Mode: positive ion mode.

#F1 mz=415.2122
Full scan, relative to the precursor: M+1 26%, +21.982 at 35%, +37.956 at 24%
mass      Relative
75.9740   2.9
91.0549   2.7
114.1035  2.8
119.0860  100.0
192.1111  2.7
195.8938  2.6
Tentative composition C24H31O6+. Estimated probability 0.68. Eluted at 1272 s. CE 25.
Ranked candidates for C24H32O7 [M+H-H2O]+: Schizandrin, COc1cc2c(c(OC)c1OC)-c1c(cc(OC)c(OC)c1OC)CC(C)(O)C(C)C2: 0.33; none of these: 0.67
Peaks: 119.0860 C9H11+

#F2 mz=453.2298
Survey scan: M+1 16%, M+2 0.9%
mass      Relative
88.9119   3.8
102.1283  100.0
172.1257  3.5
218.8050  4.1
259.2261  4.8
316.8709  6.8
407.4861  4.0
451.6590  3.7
Low-mass fragments fit 102.1283 C6H16N+. Formula: undetermined. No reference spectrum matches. Eluted at 1270 s. CE 25.

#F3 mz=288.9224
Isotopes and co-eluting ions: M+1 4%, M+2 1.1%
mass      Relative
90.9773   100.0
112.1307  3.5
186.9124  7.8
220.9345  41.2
Reads as inorganic or metal-containing ion. Estimated probability 0.65. Eluted at 1271 s. CE 25.

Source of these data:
Source: Homo sapiens
Instrument: Thermo Q Exactive Orbitrap
Sample metadata: a blank or control run
Sample: genotype: control shRNA (shNC); method: positive ion mode; medium: DMEM with 10% fetal bovine serum; extract: methanol-chloroform lipid extraction; material: renal cancer cells; strain: RCC4
Project: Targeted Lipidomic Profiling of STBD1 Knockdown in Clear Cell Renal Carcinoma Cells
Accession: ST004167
